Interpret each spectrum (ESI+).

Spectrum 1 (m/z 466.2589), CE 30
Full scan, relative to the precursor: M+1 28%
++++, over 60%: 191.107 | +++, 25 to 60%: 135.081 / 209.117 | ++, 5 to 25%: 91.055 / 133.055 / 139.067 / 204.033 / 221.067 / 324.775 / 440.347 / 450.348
Best ion formula, uncertain: C28H36NO5+. This scan alone may not settle the call. Eluted at 78 s.
Annotated peaks: 91.055 = C7H7+ | 135.081 = C9H11O+ | 191.107 = C12H15O2+ | 209.117 = C12H17O3+

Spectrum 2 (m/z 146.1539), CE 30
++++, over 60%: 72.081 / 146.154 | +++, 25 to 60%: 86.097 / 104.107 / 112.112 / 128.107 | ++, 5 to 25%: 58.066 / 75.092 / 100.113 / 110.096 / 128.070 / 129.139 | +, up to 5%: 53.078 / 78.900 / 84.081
Ion C8H20NO+, likely [M+H]+ of C8H19NO; structure open. Class: Organonitrogen compounds. The spectrum may be mixed. Eluted at 78 s.
Annotated peaks: 58.066 = C3H8N+ (loss of C5H12O) | 72.081 = C4H10N+ (loss of C4H10O) | 84.081 = C5H10N+ (loss of C3H10O) | 86.097 = C5H12N+ (loss of C3H8O) | 100.113 = C6H14N+ (loss of C2H6O) | 104.107 = C5H14NO+ (loss of C3H6) | 112.112 = C7H14N+ (loss of CH6O) | 146.154 = C8H20NO+ precursor

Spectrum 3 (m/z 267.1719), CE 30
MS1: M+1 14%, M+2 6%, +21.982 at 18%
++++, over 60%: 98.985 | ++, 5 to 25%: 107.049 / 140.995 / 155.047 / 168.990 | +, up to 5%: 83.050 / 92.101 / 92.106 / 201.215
[M+H]+ of C12H27O4P; best candidate, uncertain: Tributyl phosphate, CCCCOP(=O)(OCCCC)OCCCC. Eluted at 78 s.
Annotated peaks: 98.985 = H4O4P+ | 107.049 = C7H7O+ | 155.047 = C4H12O4P+
Chance of each structure for C12H27O4P [M+H]+: Tributyl phosphate, CCCCOP(=O)(OCCCC)OCCCC (63%) | Triisobutyl phosphate, CC(C)COP(=O)(OCC(C)C)OCC(C)C (8%) | not listed (29%)

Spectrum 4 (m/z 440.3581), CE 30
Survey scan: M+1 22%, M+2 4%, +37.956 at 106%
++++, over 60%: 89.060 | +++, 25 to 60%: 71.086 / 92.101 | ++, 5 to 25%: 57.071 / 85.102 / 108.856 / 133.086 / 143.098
[M+NH4]+ of C22H46O7; a weak lead is CCCCCCCCCCOCCOCCOCCOCCOCCOCCO or something close to it. Class: Organooxygen compounds. Eluted at 79 s.
Annotated peaks: 57.071 = C4H9+ | 71.086 = C5H11+ | 85.102 = C6H13+ | 89.060 = C4H9O2+ | 133.086 = C6H13O3+
Chance of each structure for C22H46O7 [M+NH4]+: CCCCCCCCCCOCCOCCOCCOCCOCCOCCO (50%) | CC(C)CCCCCCCOCCOCCOCCOCCOCCOCCO (5%) | not listed (45%)

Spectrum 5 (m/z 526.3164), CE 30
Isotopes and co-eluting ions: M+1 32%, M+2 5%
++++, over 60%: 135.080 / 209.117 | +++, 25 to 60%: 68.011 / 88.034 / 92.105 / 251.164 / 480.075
Best ion formula, uncertain: C31H44NO6+. Eluted at 79 s.

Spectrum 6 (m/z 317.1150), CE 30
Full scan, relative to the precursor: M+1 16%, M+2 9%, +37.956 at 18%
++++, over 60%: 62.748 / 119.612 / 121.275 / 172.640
The ion is C16H22KO4+. This ion alone may not settle the call. Some main peaks are unassigned, so the spectrum may be mixed. Eluted at 79 s.

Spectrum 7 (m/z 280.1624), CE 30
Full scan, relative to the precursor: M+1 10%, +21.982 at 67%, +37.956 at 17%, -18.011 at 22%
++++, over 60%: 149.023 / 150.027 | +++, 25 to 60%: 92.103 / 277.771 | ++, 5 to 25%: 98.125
The ion is C16H23O4+. What was isolated is the M+1 isotope of that ion. Eluted at 79 s.

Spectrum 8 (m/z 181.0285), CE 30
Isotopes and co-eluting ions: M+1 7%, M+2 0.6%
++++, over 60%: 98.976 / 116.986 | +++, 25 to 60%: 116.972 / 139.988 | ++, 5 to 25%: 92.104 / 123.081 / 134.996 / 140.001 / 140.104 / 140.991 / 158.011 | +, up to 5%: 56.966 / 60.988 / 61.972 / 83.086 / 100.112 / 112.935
Reads as inorganic or metal-containing ion. Eluted at 80 s.

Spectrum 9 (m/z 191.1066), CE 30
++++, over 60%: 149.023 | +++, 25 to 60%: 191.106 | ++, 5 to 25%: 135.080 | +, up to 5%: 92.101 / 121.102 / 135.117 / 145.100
The ion is C12H15O2+. This ion alone may not settle the call. Some main peaks are unassigned, so the spectrum may be mixed. The spectrum may be mixed. Eluted at 80 s.

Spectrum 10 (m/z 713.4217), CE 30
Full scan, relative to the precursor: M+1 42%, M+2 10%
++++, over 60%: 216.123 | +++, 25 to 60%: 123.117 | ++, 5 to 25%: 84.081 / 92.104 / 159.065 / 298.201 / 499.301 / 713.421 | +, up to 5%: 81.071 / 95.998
Tentative formulas, best first: C36H61N2O12+ (86% of fragment height). Eluted at 81 s.

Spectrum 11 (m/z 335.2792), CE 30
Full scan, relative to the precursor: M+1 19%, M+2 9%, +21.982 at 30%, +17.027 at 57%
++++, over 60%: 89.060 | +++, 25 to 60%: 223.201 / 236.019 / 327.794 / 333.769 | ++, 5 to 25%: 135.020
The ion is C18H39O5+. This scan alone may not settle the call. Some main peaks are unassigned, so the spectrum may be mixed. Eluted at 81 s.

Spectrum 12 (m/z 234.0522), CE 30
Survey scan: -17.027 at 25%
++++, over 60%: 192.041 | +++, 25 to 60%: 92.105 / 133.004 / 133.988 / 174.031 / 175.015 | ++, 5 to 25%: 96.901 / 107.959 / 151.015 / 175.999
Mass differences fit C2H2O to 192.041, C2H4O2 to 174.031. Eluted at 82 s.

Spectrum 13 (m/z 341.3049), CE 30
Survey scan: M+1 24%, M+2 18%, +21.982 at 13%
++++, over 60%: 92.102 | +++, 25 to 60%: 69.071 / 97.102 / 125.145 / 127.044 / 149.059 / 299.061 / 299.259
Best ion formula, uncertain: C21H41O3+. Some main peaks are unassigned, so the spectrum may be mixed. Eluted at 84 s.

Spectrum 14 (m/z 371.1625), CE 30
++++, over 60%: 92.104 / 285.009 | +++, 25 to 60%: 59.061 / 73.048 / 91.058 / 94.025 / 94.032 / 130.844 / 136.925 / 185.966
Reads as siloxane background ion. This scan alone may not settle the call. The spectrum may be mixed. Eluted at 84 s.

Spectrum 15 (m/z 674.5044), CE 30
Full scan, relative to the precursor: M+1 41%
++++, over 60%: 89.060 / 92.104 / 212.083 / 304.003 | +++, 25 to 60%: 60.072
The ion is C33H72NO12+. This scan alone may not settle the call. Eluted at 84 s.

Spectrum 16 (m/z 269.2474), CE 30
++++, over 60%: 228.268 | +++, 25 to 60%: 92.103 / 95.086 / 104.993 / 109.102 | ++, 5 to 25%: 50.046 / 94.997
Not annotated. The spectrum may be mixed. Eluted at 84 s.

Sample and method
Species: Homo sapiens
MS platform: Thermo Q Exactive Orbitrap
Study design: Human CD34+ derived erythroid cells were CRISPR edited to delete GLUT1 (SLC2A1) or given a non-targeting guide, then differentiated into reticulocytes. Metabolomics and lipidomics were run to find metabolic changes from GLUT1 absence.
Run details: method: lipidomics, positive mode; material: cultured CD34+-derived reticulocytes; extract: MeOH:MeCN:H2O (5:3:2)
Study: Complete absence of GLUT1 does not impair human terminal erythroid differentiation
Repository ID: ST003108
